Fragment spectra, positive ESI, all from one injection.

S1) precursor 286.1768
vs (over 60%): 70.065 [C4H8N+], 215.139 [C10H19N2O3+ (loss of C3H5NO)]
s (25 to 60%): 86.096 [C5H12N+], 116.071 [C5H10NO2+ (loss of C8H14N2O2)], 141.102 [C7H13N2O+ (loss of C6H11NO3)]
m (5 to 25%): 72.081 [C4H10N+], 84.081 [C5H10N+], 98.060 [C5H8NO+ (loss of C8H16N2O3)], 129.102, 143.118 [C7H15N2O+ (loss of C6H9NO3)], 169.097 [C8H13N2O2+ (loss of C5H11NO2)], 183.149 [C10H19N2O+ (loss of C3H5NO3)], 216.143, 286.178 [C13H24N3O4+ precursor]
Assignment: [M+H]+ of C13H23N3O4; a weak lead is Ala-Pro-Val, CC(N)C(=O)N1CCCC1C(=O)NC(C(=O)O)C(C)C or something close to it. Eluted at 33 s.
Candidates for C13H23N3O4 [M+H]+, with the chance of each: Ala-Pro-Val, CC(N)C(=O)N1CCCC1C(=O)NC(C(=O)O)C(C)C 0.58; other 0.42

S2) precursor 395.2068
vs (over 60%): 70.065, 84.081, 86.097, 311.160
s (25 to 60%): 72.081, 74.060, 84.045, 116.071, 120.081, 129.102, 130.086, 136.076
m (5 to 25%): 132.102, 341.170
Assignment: By mass alone: 116.071 C5H10NO2+, 86.097 C5H12N+, 84.081 C5H10N+, 84.045 C4H6NO+, 74.060 C3H8NO+, 72.081 C4H10N+, 70.065 C4H8N+. Eluted at 41 s.

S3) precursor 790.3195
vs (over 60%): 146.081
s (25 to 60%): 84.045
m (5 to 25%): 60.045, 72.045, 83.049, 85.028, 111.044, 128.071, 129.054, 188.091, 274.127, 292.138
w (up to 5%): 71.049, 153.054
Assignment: By mass alone: 146.081 C6H12NO3+, 85.028 C4H5O2+, 84.045 C4H6NO+, 72.045 C3H6NO+, 60.045 C2H6NO+. Eluted at 47 s.

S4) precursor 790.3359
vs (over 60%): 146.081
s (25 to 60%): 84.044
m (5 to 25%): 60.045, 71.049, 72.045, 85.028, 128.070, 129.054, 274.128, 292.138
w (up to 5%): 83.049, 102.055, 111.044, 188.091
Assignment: By mass alone: 146.081 C6H12NO3+, 85.028 C4H5O2+, 84.044 C4H6NO+, 72.045 C3H6NO+, 60.045 C2H6NO+. Eluted at 50 s.

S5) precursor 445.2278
vs (over 60%): 70.065 [C4H8N+], 72.081 [C4H10N+], 86.097 [C5H12N+]
s (25 to 60%): 84.081 [C5H10N+]
m (5 to 25%): 84.044 [C4H6NO+], 101.071 [C4H9N2O+], 102.055 [C4H8NO2+], 110.071 [C5H8N3+], 116.071 [C5H10NO2+], 129.102, 130.086, 173.128 [C8H17N2O2+], 231.097 [C9H15N2O5+], 244.092 [C9H14N3O5+]
Assignment: Ion C19H33N4O8+, likely [M+H]+ of C19H32N4O8; structure open. A better scan would help confirm this. Eluted at 80 s.

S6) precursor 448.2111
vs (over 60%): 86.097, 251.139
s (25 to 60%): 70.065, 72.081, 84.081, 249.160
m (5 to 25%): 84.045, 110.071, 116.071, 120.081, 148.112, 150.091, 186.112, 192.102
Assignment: By mass alone: 148.112 C10H14N+, 116.071 C5H10NO2+, 86.097 C5H12N+, 84.081 C5H10N+, 84.045 C4H6NO+, 72.081 C4H10N+, 70.065 C4H8N+. Tentative formulas, best first: C19H34N3O7S+ (96% of fragment height). Eluted at 106 s.

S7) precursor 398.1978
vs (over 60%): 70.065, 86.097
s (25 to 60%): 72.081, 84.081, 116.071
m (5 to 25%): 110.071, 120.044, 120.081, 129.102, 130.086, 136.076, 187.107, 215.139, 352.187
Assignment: By mass alone: 116.071 C5H10NO2+, 86.097 C5H12N+, 84.081 C5H10N+, 72.081 C4H10N+, 70.065 C4H8N+. Eluted at 112 s.

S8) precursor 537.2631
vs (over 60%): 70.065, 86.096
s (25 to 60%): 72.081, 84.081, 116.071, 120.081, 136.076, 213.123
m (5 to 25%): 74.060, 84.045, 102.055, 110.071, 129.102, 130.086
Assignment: By mass alone: 116.071 C5H10NO2+, 102.055 C4H8NO2+, 86.096 C5H12N+, 84.081 C5H10N+, 84.045 C4H6NO+, 74.060 C3H8NO+, 72.081 C4H10N+, 70.065 C4H8N+. Eluted at 122 s.

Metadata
Sample origin: Mus musculus
Acquired on: Q Exactive
Method: C18 UHPLC, Q Exactive, positive mode
Strain: C57BL/6N
Material: feces
Project: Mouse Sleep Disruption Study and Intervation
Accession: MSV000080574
